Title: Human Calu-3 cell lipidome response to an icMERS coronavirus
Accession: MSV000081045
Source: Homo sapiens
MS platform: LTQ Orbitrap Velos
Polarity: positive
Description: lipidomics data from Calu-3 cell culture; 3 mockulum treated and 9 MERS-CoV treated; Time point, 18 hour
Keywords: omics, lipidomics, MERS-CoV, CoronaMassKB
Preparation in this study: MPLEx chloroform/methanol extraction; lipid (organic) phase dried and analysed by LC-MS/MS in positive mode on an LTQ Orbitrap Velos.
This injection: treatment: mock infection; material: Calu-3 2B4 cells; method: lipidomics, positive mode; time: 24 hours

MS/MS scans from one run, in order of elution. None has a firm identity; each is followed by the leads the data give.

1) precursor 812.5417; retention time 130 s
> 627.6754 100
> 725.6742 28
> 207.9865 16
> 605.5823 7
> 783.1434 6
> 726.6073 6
Tentative composition C44H79NO10P+. Much of the strong signal is not assigned to this ion.

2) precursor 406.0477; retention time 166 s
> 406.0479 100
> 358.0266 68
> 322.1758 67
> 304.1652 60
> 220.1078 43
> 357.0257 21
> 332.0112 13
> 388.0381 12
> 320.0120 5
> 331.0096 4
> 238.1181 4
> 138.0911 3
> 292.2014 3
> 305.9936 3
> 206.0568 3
Mass differences fit H2O to 388.0381. Fragments with one fitting formula: 138.0911 C8H12NO+.

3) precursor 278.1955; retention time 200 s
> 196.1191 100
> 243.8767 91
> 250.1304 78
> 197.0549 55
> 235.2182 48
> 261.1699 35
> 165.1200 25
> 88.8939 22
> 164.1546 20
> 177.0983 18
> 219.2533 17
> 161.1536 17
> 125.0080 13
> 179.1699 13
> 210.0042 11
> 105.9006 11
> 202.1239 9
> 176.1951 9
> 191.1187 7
Mass differences fit NH3 to 261.1699. Fragments with one fitting formula: 161.1536 C9H21O2+.

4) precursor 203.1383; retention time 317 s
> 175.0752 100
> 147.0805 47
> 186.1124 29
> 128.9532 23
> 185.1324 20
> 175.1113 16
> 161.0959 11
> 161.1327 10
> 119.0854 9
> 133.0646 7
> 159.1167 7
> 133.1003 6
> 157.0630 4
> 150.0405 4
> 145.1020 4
Mass differences fit NH3 to 186.1124.

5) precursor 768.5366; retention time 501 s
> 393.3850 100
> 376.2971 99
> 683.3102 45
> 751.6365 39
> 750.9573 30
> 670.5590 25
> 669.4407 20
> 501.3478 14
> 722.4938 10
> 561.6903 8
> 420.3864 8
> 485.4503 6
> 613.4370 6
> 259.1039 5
Mass differences fit C2H6O to 722.4938, H3PO4 to 670.5590.

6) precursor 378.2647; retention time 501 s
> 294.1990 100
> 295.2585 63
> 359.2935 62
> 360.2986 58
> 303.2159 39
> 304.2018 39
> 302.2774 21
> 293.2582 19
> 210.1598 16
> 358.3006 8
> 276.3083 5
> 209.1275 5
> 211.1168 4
Tentative composition C23H32N5+. Another ion of the same compound would help confirm this.

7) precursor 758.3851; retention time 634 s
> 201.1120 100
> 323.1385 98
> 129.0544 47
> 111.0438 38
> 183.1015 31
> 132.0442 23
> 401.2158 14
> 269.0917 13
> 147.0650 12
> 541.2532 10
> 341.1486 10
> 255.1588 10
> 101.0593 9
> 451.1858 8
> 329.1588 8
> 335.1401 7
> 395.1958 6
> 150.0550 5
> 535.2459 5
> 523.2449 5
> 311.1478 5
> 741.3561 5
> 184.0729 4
Fragments with one fitting formula: 129.0544 C6H9O3+, 111.0438 C6H7O2+. Tentative formulas, best first: C39H56N3O12+ (100% of fragment height).

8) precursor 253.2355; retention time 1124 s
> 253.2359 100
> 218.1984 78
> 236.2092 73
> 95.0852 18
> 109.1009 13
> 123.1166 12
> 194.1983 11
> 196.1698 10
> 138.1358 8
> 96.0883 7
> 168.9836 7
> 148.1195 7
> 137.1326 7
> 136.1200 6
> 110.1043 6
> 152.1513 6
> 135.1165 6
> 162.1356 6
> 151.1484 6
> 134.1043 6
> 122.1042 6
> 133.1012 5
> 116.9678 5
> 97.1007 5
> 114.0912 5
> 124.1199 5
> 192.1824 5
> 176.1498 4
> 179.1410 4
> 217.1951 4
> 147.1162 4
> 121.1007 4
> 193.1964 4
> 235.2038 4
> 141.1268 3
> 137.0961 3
Mass differences fit NH3 to 236.2092, H2O + NH3 to 218.1984.

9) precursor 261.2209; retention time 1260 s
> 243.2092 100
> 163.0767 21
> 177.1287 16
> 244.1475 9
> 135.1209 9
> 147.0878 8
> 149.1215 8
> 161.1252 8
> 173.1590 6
Composition C18H29O+; not identified further. A better scan would help confirm this.

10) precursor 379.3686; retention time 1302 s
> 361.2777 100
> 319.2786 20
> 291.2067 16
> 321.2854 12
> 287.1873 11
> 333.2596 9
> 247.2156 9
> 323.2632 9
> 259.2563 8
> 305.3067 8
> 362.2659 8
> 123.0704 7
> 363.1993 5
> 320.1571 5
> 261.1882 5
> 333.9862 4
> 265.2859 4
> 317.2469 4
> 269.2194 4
Tentative composition C24H47N2O+. A better scan would help confirm this. Much of the strong signal is not assigned to this ion.

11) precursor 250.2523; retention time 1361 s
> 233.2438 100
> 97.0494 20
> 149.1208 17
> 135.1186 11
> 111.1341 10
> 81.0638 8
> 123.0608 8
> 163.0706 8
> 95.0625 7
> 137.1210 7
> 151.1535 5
Tentative composition C17H32N+. Another ion of the same compound would help confirm this. Much of the strong signal is not assigned to this ion.

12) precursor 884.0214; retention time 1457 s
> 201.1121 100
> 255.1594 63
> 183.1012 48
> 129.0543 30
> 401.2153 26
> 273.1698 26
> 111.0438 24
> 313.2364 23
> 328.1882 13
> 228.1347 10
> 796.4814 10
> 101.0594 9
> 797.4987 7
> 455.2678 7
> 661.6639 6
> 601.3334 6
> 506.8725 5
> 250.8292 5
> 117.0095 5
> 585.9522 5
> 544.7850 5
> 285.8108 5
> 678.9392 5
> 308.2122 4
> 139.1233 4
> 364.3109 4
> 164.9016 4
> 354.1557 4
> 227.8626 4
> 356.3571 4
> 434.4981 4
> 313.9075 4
Fragments with one fitting formula: 129.0543 C6H9O3+, 111.0438 C6H7O2+, 101.0594 C5H9O2+.

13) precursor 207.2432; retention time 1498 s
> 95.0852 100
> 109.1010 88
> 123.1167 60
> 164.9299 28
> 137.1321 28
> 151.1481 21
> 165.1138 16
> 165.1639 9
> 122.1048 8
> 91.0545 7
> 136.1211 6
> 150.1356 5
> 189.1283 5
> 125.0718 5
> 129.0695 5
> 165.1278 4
Not annotated.

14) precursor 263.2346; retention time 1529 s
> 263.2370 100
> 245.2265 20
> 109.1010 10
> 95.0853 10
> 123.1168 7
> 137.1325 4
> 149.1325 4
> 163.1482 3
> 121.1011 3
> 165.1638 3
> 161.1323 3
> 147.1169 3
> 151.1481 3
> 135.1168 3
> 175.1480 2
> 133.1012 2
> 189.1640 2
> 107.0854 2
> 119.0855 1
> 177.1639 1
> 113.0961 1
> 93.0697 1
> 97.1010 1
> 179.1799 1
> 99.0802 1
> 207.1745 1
Fragments with one fitting formula: 113.0961 C7H13O+.

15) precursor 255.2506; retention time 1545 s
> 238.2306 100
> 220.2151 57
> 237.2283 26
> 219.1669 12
Tentative composition C16H32NO+. The selected precursor is its M+1 isotope peak.

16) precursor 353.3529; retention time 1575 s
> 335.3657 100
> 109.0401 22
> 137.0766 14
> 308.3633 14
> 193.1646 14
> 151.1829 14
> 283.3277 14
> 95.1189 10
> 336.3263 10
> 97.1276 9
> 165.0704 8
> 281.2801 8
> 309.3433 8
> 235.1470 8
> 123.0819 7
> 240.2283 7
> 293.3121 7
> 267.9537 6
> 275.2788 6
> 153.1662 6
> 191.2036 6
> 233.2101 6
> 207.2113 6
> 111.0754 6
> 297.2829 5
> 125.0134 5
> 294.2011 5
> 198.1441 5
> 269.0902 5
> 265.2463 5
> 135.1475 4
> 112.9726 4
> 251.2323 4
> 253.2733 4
Fragments with one fitting formula: 109.0401 C5H5N2O+.
